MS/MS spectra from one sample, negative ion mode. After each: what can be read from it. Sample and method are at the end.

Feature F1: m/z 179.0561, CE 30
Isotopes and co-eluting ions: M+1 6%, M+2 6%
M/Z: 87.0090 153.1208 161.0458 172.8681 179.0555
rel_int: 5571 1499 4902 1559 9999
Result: Ion C6H11O6-, likely [M-H]- of C6H12O6; structure open. (p = 0.78). tR 0.9 min.
Peaks:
179.0555: precursor
161.0458: C6H9O5- (loss of H2O)
87.0090: C3H3O3- (loss of C3H8O3)
Structure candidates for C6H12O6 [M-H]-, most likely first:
myo-Inositol, OC1C(O)C(O)C(O)C(O)C1O: 30%
3-deoxy-arabino-hexonic acid, O=C(O)C(O)CC(O)C(O)CO: 4%
none of these: 66%

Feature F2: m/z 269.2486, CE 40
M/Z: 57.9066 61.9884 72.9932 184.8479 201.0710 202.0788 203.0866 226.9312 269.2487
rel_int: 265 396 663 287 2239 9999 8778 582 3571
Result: Tentative composition C17H33O2-. Much of the strong signal is not assigned to this ion. The spectrum may be mixed. tR 0.9 min.

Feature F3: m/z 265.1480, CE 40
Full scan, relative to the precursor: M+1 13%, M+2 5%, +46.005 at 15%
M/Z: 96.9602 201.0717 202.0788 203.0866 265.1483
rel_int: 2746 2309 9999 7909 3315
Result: Composition C12H25O4S-; not identified further. Much of the strong signal is not assigned to this ion. tR 0.9 min.

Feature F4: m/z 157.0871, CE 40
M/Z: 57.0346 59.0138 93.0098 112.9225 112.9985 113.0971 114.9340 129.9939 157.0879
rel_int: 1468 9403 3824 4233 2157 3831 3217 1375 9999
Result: Ion C8H13O3-, likely [M-H]- of C8H14O3; structure open. The spectrum may be mixed. tR 0.9 min.

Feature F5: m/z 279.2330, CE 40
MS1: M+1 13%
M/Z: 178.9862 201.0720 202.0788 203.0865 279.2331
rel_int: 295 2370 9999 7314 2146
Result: Tentative composition C18H31O2-. Much of the strong signal is not assigned to this ion. tR 0.9 min.

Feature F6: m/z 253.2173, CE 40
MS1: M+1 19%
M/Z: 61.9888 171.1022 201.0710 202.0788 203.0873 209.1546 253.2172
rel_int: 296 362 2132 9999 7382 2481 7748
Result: Ion C16H29O2-, likely [M-H]- of C16H30O2; structure open. Much of the strong signal is not assigned to this ion. tR 0.9 min.

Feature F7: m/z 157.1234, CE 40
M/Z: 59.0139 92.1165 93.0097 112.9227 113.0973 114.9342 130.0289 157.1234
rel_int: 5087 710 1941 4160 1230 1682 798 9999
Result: Composition C9H17O2-; not identified further. This scan alone may not settle the call. The spectrum may be mixed. tR 0.9 min.

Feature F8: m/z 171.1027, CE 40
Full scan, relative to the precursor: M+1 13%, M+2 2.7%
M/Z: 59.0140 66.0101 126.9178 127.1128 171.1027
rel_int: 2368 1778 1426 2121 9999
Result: Ion C9H15O3-, likely [M-H]- of C9H16O3; structure open. (p = 0.82). tR 0.9 min.
Peaks:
171.1027: precursor
127.1128: C8H15O- (loss of CO2)
59.0140: C2H3O2- (loss of C7H12O)
Structure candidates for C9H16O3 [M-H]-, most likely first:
3-oxo-nonanoic acid, CCCCCCC(=O)CC(=O)O: 6%
6-[(2S)-butan-2-yl]-4-hydroxyoxan-2-one, CCC(C)C1CC(O)CC(=O)O1: 4%
5-hydroxy-4-(2-methylbutyl)oxolan-2-one, CCC(C)CC1CC(=O)OC1O: 4%
none of these: 86%

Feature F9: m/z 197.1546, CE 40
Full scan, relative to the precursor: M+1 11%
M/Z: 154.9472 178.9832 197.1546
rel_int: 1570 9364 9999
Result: Tentative composition C12H21O2-. tR 1.0 min.

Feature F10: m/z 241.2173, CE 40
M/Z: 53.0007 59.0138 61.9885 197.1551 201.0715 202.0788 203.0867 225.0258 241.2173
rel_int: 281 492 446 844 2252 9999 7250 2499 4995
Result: Composition C15H29O2-; not identified further. Much of the strong signal is not assigned to this ion. The spectrum may be mixed. tR 1.0 min.

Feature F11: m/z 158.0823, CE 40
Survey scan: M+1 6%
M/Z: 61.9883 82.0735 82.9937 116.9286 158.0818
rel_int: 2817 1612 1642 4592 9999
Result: Tentative composition C7H12NO3-. tR 1.0 min.

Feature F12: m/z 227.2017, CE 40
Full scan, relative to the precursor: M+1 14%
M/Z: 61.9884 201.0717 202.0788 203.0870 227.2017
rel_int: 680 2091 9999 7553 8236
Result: Composition C14H27O2-; not identified further. Much of the strong signal is not assigned to this ion. tR 1.0 min.

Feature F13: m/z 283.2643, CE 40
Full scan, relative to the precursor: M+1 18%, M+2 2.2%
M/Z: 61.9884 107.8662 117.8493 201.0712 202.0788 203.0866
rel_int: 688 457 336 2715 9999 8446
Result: Composition C18H35O2-; not identified further. Much of the strong signal is not assigned to this ion. tR 1.0 min.

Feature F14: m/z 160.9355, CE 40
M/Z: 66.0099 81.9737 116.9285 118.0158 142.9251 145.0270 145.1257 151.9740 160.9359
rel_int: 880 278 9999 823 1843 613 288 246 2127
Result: Reads as inorganic or metal-containing ion. (p = 0.80). tR 1.0 min.

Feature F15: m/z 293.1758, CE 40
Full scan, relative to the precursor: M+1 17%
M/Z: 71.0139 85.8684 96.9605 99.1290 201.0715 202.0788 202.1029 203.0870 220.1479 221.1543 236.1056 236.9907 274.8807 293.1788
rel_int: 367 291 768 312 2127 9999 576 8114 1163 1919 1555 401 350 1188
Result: Tentative composition C17H25O4-. Much of the strong signal is not assigned to this ion. tR 1.0 min.

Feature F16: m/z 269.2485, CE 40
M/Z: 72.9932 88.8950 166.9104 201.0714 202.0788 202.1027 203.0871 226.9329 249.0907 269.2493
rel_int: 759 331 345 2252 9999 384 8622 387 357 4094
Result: Tentative composition C17H33O2-. Much of the strong signal is not assigned to this ion. The spectrum may be mixed. tR 1.0 min.

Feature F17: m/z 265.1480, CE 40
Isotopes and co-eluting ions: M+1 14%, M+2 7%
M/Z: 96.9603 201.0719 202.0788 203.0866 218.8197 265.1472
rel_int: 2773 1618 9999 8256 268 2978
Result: Composition C12H25O4S-; not identified further. Much of the strong signal is not assigned to this ion. tR 1.0 min.

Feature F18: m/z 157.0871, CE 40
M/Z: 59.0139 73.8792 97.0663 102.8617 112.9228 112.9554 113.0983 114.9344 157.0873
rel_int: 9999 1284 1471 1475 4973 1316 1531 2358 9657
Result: Composition C8H13O3-; not identified further. The spectrum may be mixed. tR 1.0 min.

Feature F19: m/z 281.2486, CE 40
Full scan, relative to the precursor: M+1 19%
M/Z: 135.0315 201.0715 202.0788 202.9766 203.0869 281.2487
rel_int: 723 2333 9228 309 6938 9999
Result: Composition C18H33O2-; not identified further. Much of the strong signal is not assigned to this ion. tR 1.0 min.

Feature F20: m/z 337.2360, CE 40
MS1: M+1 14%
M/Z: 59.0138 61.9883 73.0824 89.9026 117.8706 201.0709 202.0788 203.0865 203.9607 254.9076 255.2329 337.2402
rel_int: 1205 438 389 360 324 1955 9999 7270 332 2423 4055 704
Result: Tentative composition C18H34NaO4-. Another ion of the same compound would help confirm this. Much of the strong signal is not assigned to this ion. tR 1.0 min.

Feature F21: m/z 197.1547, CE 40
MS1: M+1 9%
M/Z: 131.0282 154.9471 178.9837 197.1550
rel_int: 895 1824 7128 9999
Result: Composition C12H21O2-; not identified further. tR 1.0 min.

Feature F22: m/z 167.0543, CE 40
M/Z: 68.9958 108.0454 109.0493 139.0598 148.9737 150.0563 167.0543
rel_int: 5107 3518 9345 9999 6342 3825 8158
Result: Composition C8H8NO3-; not identified further. The selected precursor is its M+1 isotope peak. The spectrum may be mixed. tR 1.0 min.

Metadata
Acquired on: Thermo Orbitrap Exploris 120
This injection: run type: pooled QC; chromatography: HILIC; Atlantis Premier BEH Z-HILIC Column (2.1 × 100 mm, 1.7 μm); material: Tumor cells
Title: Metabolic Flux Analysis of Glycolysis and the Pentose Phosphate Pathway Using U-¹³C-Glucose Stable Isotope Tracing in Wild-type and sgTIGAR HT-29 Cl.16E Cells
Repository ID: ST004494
